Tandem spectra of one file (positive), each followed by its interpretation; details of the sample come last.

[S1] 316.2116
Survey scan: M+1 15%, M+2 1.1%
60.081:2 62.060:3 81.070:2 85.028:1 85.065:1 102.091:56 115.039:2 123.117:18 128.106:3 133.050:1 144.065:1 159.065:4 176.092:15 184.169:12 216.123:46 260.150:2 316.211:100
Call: Tentatively COC(=O)CCC(=O)OCCN1C(C)(C)CC(O)CC1(C)C or a related isomer (C16H29NO5, [M+H]+). Elutes at 53 s. Collision energy 30.
Candidates for C16H29NO5 [M+H]+, with the chance of each: COC(=O)CCC(=O)OCCN1C(C)(C)CC(O)CC1(C)C: 0.33; C=C(CC(=O)OC)OOCCN1C(C)(C)CC(O)CC1(C)C: 0.13; CC1(C)CC(O)CC(C)(C)N1CCOC(=O)CCCC(=O)O (in silico): 0.04; something else: 0.50
Peak formulas, by exact mass: m/z 60.081 C3H10N+; m/z 62.060 C2H8NO+; m/z 102.091 C5H12NO+; m/z 123.117 C9H15+ loss of C7H15NO5; m/z 128.106 C7H14NO+ loss of C9H16O4; m/z 159.065 C7H11O4+ loss of C9H19NO; m/z 176.092 C7H14NO4+ loss of C9H16O; m/z 184.169 C11H22NO+ loss of C5H8O4; m/z 216.123 C10H18NO4+ loss of C6H12O; m/z 316.211 precursor

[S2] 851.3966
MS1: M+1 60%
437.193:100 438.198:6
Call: Best ion formula, uncertain: C48H60NaO12+. Elutes at 53 s. Collision energy 30.
Peak formulas, by exact mass: m/z 437.193 C24H30NaO6+

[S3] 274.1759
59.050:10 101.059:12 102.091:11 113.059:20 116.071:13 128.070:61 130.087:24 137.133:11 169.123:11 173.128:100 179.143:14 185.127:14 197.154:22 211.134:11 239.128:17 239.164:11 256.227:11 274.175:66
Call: Best ion formula, uncertain: C12H24N3O4+. This scan alone may not settle the call. The spectrum may be mixed. Elutes at 53 s. Collision energy 30.
Peak formulas, by exact mass: m/z 59.050 C3H7O+; m/z 101.059 C5H9O2+ loss of C7H15N3O2; m/z 102.091 C5H12NO+ loss of C7H12N2O3; m/z 113.059 C6H9O2+ loss of C6H15N3O2; m/z 116.071 C5H10NO2+ loss of C7H14N2O2; m/z 128.070 C6H10NO2+ loss of C6H14N2O2; m/z 130.087 C6H12NO2+ loss of C6H12N2O2; m/z 137.133 C10H17+ loss of C2H7N3O4; m/z 169.123 C10H17O2+ loss of C2H7N3O2; m/z 173.128 C8H17N2O2+ loss of C4H7NO2; m/z 185.127 C9H17N2O2+ loss of C3H7NO2; m/z 274.175 precursor

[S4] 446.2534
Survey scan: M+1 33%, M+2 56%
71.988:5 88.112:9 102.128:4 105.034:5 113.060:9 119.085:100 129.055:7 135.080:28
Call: C25H36NO6+; most likely C25H32O6 as [M+NH4]+. No structure assigned. Elutes at 55 s. Collision energy 30.
Candidates for C25H32O6 [M+NH4]+, with the chance of each: Cc1ccc(C2OC(C(O)CO)C3OC(c4ccc(C)c(C)c4)OC(C)C3O2)cc1C: 0.13; Cc1ccc(C2OC3COC(c4ccc(C(C)C)cc4)OC3C(C(O)CO)O2)cc1C: 0.09; Cc1ccc(C2OCC3OC(c4ccc(C(C)C)cc4)OC(C(O)CO)C3O2)cc1C: 0.05; something else: 0.73
Peak formulas, by exact mass: m/z 105.034 C7H5O+; m/z 113.060 C6H9O2+; m/z 119.085 C9H11+; m/z 129.055 C6H9O3+; m/z 135.080 C9H11O+

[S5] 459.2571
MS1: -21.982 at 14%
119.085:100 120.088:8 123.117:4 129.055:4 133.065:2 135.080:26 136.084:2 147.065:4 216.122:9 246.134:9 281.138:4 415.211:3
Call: Fragments with one fitting formula: 135.080 C9H11O+, 119.085 C9H11+. Elutes at 52 s. Collision energy 30.

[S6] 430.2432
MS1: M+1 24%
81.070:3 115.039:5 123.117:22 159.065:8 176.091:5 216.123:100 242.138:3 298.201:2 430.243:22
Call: [M+H]+ of C21H35NO8, probably COC(=O)CCC(=O)OCCN1C(C)(C)CC(OC(=O)CCC(=O)OC)CC1(C)C. Elutes at 53 s. Collision energy 30.
Candidates for C21H35NO8 [M+H]+, with the chance of each: COC(=O)CCC(=O)OCCN1C(C)(C)CC(OC(=O)CCC(=O)OC)CC1(C)C: 0.78; something else: 0.22
Peak formulas, by exact mass: m/z 115.039 C5H7O3+ (piece *C(=O)CCC(=O)OC); m/z 123.117 C9H15+; m/z 159.065 C7H11O4+ (piece *CCOC(=O)CCC(=O)OC); m/z 176.091 C7H14NO4+; m/z 216.123 C10H18NO4+; m/z 430.243 precursor

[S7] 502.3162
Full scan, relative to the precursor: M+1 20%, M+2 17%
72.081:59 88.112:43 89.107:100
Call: Fragments with one fitting formula: 89.107 C4H13N2+, 88.112 C5H14N+, 72.081 C4H10N+. Elutes at 52 s. Collision energy 30.

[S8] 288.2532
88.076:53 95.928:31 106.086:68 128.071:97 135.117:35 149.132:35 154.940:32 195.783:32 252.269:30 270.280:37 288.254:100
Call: Tentatively Lauryl diethanolamide, CCCCCCCCCCCC(=O)N(CCO)CCO or a related isomer (C16H33NO3, [M+H]+). The spectrum may be mixed. Elutes at 50 s. Collision energy 30.
Candidates, with the chance of each: Lauryl diethanolamide, CCCCCCCCCCCC(=O)N(CCO)CCO as [M+H]+: 0.56; 2-(2-hydroxyethylamino)ethyl dodecanoate, CCCCCCCCCCCC(=O)OCCNCCO as [M+H]+: 0.04; methyl 15-oxopentadecanoate, COC(=O)CCCCCCCCCCCCCC=O as [M+NH4]+: 0.03; something else: 0.37
Peak formulas, by exact mass: m/z 88.076 C4H10NO+; m/z 106.086 C4H12NO2+ loss of C12H22O; m/z 128.071 C6H10NO2+ loss of C10H24O; m/z 135.117 C10H15+ loss of C6H19NO3; m/z 149.132 C11H17+ loss of C5H17NO3; m/z 288.254 precursor

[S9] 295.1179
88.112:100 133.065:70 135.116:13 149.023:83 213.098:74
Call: Best ion formula, uncertain: C15H19O6+. This scan alone may not settle the call. The spectrum may be mixed. Elutes at 51 s. Collision energy 30.

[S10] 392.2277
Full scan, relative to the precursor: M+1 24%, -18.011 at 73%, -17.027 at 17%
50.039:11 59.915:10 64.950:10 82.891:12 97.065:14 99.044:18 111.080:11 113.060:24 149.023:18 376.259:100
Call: Best ion formula, uncertain: C18H34NO8+. This spectrum alone may not be enough to confirm it. Some main peaks are unassigned, so the spectrum may be mixed. Elutes at 55 s. Collision energy 30.

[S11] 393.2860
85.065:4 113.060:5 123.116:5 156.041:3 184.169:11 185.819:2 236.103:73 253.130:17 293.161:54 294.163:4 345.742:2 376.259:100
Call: Best ion formula, uncertain: C21H37N4O3+. The spectrum may be mixed. Elutes at 52 s. Collision energy 30.
Peak formulas, by exact mass: m/z 85.065 C5H9O+; m/z 113.060 C6H9O2+; m/z 123.116 C9H15+; m/z 184.169 C11H22NO+; m/z 236.103 C11H14N3O3+ loss of C10H23N; m/z 253.130 C11H17N4O3+ loss of C10H20; m/z 293.161 C14H21N4O3+ loss of C7H16; m/z 376.259 C21H34N3O3+ loss of NH3

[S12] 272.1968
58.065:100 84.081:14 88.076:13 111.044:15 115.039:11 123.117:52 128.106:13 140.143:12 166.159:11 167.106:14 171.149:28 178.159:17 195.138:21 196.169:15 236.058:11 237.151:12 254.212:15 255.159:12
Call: Fragments with one fitting formula: 171.149 C9H19N2O+, 166.159 C11H20N+, 140.143 C9H18N+, 123.117 C9H15+, 115.039 C5H7O3+, 111.044 C6H7O2+, 88.076 C4H10NO+, 84.081 C5H10N+, 58.065 C3H8N+. The spectrum may be mixed. Elutes at 50 s. Collision energy 30.

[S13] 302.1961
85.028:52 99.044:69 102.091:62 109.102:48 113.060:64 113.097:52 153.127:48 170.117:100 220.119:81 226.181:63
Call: Best ion formula, uncertain: C15H28NO5+. The spectrum may be mixed. Elutes at 55 s. Collision energy 30.
Peak formulas, by exact mass: m/z 85.028 C4H5O2+; m/z 99.044 C5H7O2+; m/z 102.091 C5H12NO+; m/z 109.102 C8H13+ loss of C7H15NO5; m/z 113.060 C6H9O2+ loss of C9H19NO3; m/z 153.127 C10H17O+ loss of C5H11NO4; m/z 170.117 C9H16NO2+ loss of C6H12O3

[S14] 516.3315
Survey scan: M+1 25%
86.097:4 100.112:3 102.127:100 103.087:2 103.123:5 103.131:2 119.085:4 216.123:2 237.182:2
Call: Formula candidates: C30H46NO6+, score 0.77. Under C30H46NO6+: assigned ions: 102.127 C6H16N+, 86.097 C5H12N+. Elutes at 55 s. Collision energy 30.

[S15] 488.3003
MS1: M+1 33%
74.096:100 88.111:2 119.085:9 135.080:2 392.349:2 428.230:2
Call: Best ion formula, uncertain: C28H42NO6+. This scan alone may not settle the call. Elutes at 55 s. Collision energy 30.
Peak formulas, by exact mass: m/z 74.096 C4H12N+; m/z 119.085 C9H11+

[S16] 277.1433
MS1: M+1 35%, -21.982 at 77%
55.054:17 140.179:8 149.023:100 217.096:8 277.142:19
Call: Best ion formula, uncertain: C16H21O4+. Elutes at 55 s. Collision energy 30.
Candidates, with the chance of each: 1-O-butyl 2-O-cyclobutyl benzene-1,2-dicarboxylate, CCCCOC(=O)c1ccccc1C(=O)OC1CCC1 as [M+H]+: 0.05; Mono(2-ethyl-5-hydroxyhexyl)phthalate, CCC(CCC(C)O)COC(=O)c1ccccc1C(=O)O as [M+H-H2O]+: 0.05; 2-O-but-2-enyl 1-O-butyl benzene-1,2-dicarboxylate, CC=CCOC(=O)c1ccccc1C(=O)OCCCC as [M+H]+: 0.04; something else: 0.86
Peak formulas, by exact mass: m/z 55.054 C4H7+; m/z 149.023 C8H5O3+ loss of C8H16O; m/z 277.142 precursor

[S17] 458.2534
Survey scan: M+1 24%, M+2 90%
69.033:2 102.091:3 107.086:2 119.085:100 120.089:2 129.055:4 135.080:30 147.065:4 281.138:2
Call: Formula candidates: C26H36NO6+, score 0.83. Under C26H36NO6+: main product ions: 147.065 C6H11O4+, 135.080 C9H11O+, 129.055 C6H9O3+, 119.085 C9H11+. Elutes at 51 s. Collision energy 30.

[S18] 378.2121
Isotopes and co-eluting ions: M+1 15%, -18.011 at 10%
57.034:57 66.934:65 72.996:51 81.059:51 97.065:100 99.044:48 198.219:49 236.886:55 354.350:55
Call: The ion is C17H32NO8+. This scan alone may not settle the call. Elutes at 52 s. Collision energy 30.

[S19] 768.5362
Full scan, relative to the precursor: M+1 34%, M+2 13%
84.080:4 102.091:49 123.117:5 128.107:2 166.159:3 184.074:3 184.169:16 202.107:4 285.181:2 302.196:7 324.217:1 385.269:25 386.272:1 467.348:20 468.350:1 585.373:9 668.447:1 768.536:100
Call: Best ion formula, uncertain: C42H70N7O6+. This ion alone may not settle the call. Elutes at 53 s. Collision energy 30.
Peak formulas, by exact mass: m/z 84.080 C5H10N+; m/z 102.091 C5H12NO+; m/z 123.117 C9H15+; m/z 128.107 C7H14NO+; m/z 166.159 C11H20N+; m/z 184.169 C11H22NO+; m/z 202.107 C9H16NO4+; m/z 585.373 C31H49N6O5+ loss of C11H21NO; m/z 768.536 precursor

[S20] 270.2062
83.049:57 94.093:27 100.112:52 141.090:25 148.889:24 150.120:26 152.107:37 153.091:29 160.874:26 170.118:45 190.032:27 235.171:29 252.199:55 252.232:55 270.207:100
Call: Best ion formula, uncertain: C15H28NO3+. This scan alone may not settle the call. The spectrum may be mixed. Elutes at 54 s. Collision energy 30.

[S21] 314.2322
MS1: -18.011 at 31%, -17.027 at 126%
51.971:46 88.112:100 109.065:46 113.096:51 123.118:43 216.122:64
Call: Best ion formula, uncertain: C17H32NO4+. Elutes at 54 s. Collision energy 30.
Peak formulas, by exact mass: m/z 88.112 C5H14N+; m/z 109.065 C7H9O+; m/z 113.096 C7H13O+; m/z 216.122 C10H18NO4+ loss of C7H14

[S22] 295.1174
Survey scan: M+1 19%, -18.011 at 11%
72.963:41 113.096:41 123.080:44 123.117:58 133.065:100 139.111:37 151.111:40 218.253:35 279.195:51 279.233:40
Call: The ion is C15H19O6+. This scan alone may not settle the call. Elutes at 52 s. Collision energy 30.
Peak formulas, by exact mass: m/z 113.096 C7H13O+ loss of C8H6O5; m/z 123.080 C8H11O+ loss of C7H8O5; m/z 123.117 C9H15+ loss of C6H4O6; m/z 133.065 C9H9O+ loss of C6H10O5; m/z 139.111 C9H15O+ loss of C6H4O5; m/z 151.111 C10H15O+ loss of C5H4O5

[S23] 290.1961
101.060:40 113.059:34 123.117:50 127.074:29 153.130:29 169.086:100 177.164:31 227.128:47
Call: C14H28NO5+; most likely C14H24O5 as [M+NH4]+. No structure assigned. This scan alone may not settle the call. The spectrum may be mixed. Elutes at 55 s. Collision energy 30.
Peak formulas, by exact mass: m/z 101.060 C5H9O2+ loss of C9H19NO3; m/z 113.059 C6H9O2+ loss of C8H19NO3; m/z 123.117 C9H15+ loss of C5H13NO5; m/z 127.074 C7H11O2+ loss of C7H17NO3; m/z 177.164 C13H21+ loss of CH7NO5

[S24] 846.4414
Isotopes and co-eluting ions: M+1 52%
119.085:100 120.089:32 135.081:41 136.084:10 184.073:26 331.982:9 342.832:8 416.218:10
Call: Best ion formula, uncertain: C48H64NO12+. This ion alone may not settle the call. Elutes at 53 s. Collision energy 30.
Peak formulas, by exact mass: m/z 119.085 C9H11+; m/z 135.081 C9H11O+; m/z 184.073 C9H12O4+•

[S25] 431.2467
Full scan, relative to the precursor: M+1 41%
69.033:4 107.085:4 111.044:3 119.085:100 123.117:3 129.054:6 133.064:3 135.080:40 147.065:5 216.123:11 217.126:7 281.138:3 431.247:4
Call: [M+H]+ of C21H35NO8, probably COC(=O)CCC(=O)OCCN1C(C)(C)CC(OC(=O)CCC(=O)OC)CC1(C)C. What was isolated is the M+1 isotope of that ion. Elutes at 52 s. Collision energy 30.

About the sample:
Source: Caenorhabditis elegans
MS platform: Thermo Orbitrap ID-X Tribrid
Method: positive mode lipidomics, C18
Time: day 1 adult
Genotype: wild type
Material: whole worms (day 1 adults)
Medium: NGM plates with OP50, 51 mM NaCl
Sample: sample source: C.Elegans tissue
Dataset: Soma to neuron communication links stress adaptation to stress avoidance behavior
